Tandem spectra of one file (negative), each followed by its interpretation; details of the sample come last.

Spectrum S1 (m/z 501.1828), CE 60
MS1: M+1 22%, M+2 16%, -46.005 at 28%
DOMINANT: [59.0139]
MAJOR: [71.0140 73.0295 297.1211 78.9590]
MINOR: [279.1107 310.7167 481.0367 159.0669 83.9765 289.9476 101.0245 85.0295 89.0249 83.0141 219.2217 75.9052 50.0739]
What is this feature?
Fragments with one fitting formula: 159.0669 C7H11O4-, 101.0245 C4H5O3-, 89.0249 C3H5O3-, 85.0295 C4H5O2-, 83.0141 C4H3O2-, 73.0295 C3H5O2-, 71.0140 C3H3O2-, 59.0139 C2H3O2-. Commonly read as 89.0249 (lactate), though other structures fit. tR 264 s.

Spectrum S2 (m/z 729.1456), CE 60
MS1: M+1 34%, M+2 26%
DOMINANT: [125.0249 [C6H5O3-]]
MAJOR: [407.0780 [C22H15O8-] 289.0697 109.0297 [C6H5O2-] 57.0345 [C3H5O-] 137.0247 [C7H5O3-]]
MINOR: [123.0455 [C7H7O2-] 467.3978 458.3412 284.3558 83.0142 [C4H3O2-] 306.1848 194.7671 197.8885 349.8580 72.0147 54.0209]
Annotation?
Ion formula probably C37H29O16-. Confidence 0.51. tR 265 s.

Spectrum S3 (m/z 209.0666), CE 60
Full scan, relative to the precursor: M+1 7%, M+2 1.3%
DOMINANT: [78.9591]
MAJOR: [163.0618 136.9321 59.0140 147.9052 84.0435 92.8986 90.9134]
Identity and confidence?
Composition C7H13O7-; not identified further. Much of the strong signal is not assigned to this ion. tR 272 s.

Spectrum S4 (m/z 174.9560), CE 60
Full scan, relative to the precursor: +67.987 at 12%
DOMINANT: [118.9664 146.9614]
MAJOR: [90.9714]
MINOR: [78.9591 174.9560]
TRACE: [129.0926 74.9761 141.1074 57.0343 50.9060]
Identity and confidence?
Reads as calcium adduct ion (CaC3H3O6-). Confidence 0.89. tR 253 s.

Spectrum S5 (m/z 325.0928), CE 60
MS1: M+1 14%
DOMINANT: [145.0296 [C9H5O2- (loss of C6H12O6)] 117.0347 [C8H5O-]]
MINOR: [59.0139 [C2H3O2-] 119.0503 [C8H7O-]]
TRACE: [163.0404 71.0140 89.0246 89.0397 251.8242 118.0382 252.9699 82.8926 187.0392 102.9257 132.8394 121.9837]
Annotation?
Tentatively O=C(C=Cc1ccc(O)cc1)OC1C(O)OC(CO)C(O)C1O or a related isomer (C15H18O8, [M-H]-). Confidence 0.52. tR 254 s.
Ranked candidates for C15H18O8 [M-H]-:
O=C(C=Cc1ccc(O)cc1)OC1C(O)OC(CO)C(O)C1O, p=22%
O=C(C=Cc1ccc(O)cc1)OC1C(CO)OC(O)C(O)C1O, p=3%
none of these, p=75%

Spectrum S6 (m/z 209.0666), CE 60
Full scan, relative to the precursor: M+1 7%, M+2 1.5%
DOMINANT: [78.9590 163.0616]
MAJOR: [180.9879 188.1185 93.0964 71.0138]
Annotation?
Composition C7H13O7-; not identified further. Much of the strong signal is not assigned to this ion. tR 263 s.

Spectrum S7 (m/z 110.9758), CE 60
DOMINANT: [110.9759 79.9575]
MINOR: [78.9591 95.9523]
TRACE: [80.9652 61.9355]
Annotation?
Reads as magnesium adduct ion (MgC3H3OS-). Confidence 0.68. tR 266 s.

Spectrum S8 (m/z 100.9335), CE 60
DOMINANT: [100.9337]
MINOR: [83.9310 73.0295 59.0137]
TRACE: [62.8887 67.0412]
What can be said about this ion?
Unknown. tR 255 s.

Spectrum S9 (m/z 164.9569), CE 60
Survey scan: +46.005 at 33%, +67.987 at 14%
DOMINANT: [78.9592 [O3P- (loss of CH3NaO3)] 96.9697 [H2O4P- (loss of CHNaO2)]]
MINOR: [121.0296]
TRACE: [137.0248]
Annotation?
Tentatively dihydroxymethyl dihydrogen phosphate, O=P(O)(O)OC(O)O or a related isomer (CH5O6P, [M+Na-2H]-). This ion alone may not settle the call. Confidence 0.51. tR 258 s.

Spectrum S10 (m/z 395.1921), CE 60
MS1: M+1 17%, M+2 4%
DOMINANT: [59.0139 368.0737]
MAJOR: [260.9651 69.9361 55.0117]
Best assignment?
Composition C17H31O10-; not identified further. A better scan would help confirm this. Much of the strong signal is not assigned to this ion. tR 255 s.

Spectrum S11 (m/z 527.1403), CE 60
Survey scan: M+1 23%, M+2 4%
DOMINANT: [124.0166 [C6H4O3-•] 479.1190 [C22H23O12- (loss of CH4O2)] 125.0245 [C6H5O3-] 169.0139 [C7H5O5-]]
MAJOR: [313.0573 [C13H13O9-] 107.0140 150.0324 [C8H6O3-•] 123.0090 78.0111 149.0247 [C8H5O3-] 285.0627 [C12H13O8-]]
MINOR: [95.0140 [C5H3O2-] 71.0139 [C3H3O2-] 59.0138 [C2H3O2-] 85.0295 [C4H5O2-] 110.0542 220.1050 100.9203 141.9916 97.0292 [C5H5O2-] 80.8697 82.8734]
Annotation?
Tentatively COc1cc(C(O)C(CO)OC2OC(COC(=O)c3cc(O)c(O)c(O)c3)C(O)C(O)C2O)ccc1O or a related isomer (C23H28O14, [M-H]-). Confidence 0.51. tR 256 s.

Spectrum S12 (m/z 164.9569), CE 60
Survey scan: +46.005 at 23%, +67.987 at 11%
DOMINANT: [78.9592 [O3P- (loss of CH3NaO3)]]
MAJOR: [96.9697 [H2O4P- (loss of CHNaO2)]]
TRACE: [121.0297 137.0249]
What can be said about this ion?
Tentatively dihydroxymethyl dihydrogen phosphate, O=P(O)(O)OC(O)O or a related isomer (CH5O6P, [M+Na-2H]-). This ion alone may not settle the call. Confidence 0.51. tR 267 s.

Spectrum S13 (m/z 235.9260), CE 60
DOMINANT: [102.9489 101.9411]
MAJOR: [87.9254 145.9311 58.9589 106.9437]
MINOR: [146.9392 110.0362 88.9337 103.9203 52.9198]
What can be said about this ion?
Likely inorganic or metal-containing ion. Confidence 0.80. tR 257 s.

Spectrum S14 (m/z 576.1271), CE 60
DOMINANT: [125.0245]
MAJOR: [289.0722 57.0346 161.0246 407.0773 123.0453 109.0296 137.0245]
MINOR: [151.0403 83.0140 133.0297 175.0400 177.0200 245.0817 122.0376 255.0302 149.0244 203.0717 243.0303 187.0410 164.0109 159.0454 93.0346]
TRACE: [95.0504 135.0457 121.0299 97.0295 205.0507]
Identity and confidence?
Likely multiply charged ion. This ion alone may not settle the call. Confidence 0.90. tR 250 s.

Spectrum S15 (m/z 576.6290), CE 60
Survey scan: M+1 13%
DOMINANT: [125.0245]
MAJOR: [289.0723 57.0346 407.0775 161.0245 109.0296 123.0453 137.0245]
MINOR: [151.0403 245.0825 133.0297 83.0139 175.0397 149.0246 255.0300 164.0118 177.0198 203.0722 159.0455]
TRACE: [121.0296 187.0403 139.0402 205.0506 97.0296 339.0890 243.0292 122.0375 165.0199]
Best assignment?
Fragments with one fitting formula: 125.0245 C6H5O3-, 123.0453 C7H7O2-, 109.0296 C6H5O2-, 83.0139 C4H3O2-, 57.0346 C3H5O-. tR 251 s.

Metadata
Acquired on: Thermo Q Exactive Orbitrap
Preparation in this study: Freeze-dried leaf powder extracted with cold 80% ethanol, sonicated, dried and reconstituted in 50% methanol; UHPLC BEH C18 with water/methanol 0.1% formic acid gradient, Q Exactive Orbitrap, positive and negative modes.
Run details: run type: pooled QC; method: negative mode; chromatography: Reversed phase; ACQUITY UPLC BEH C18 (100 x 2.1mm,1.7um); material: Plant
Data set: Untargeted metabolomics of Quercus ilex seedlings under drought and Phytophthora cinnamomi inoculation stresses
